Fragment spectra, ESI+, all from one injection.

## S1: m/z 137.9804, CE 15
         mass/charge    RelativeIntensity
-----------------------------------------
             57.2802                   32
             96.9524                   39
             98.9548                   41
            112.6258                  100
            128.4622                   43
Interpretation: Likely inorganic or metal-containing ion. This scan alone may not settle the call. (p = 0.78). Eluted at 14.8 min.

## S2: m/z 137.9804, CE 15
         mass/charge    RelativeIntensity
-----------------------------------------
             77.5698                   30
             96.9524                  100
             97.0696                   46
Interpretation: Likely inorganic or metal-containing ion. This scan alone may not settle the call. (p = 0.78). Eluted at 14.8 min.

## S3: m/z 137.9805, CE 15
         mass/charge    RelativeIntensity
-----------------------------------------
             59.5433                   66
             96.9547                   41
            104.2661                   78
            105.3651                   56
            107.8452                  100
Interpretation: Likely inorganic or metal-containing ion. This scan alone may not settle the call. (p = 0.78). Eluted at 14.9 min.

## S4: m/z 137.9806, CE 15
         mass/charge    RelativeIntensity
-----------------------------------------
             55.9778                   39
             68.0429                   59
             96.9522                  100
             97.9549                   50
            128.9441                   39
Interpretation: Likely inorganic or metal-containing ion. This scan alone may not settle the call. (p = 0.78). Eluted at 14.9 min.

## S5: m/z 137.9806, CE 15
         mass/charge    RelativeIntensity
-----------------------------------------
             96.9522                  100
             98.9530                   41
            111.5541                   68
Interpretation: Likely inorganic or metal-containing ion. This scan alone may not settle the call. (p = 0.78). Eluted at 14.9 min.

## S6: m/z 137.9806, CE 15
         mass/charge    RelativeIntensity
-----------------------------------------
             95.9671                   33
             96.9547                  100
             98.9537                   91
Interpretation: Likely inorganic or metal-containing ion. (p = 0.80). Eluted at 15.0 min.

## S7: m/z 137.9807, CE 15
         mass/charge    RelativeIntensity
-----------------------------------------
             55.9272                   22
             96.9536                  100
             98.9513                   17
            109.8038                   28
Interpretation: Likely inorganic or metal-containing ion. This scan alone may not settle the call. (p = 0.78). Eluted at 15.0 min.

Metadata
Mass spectrometer: Waters SYNAPT G2-S
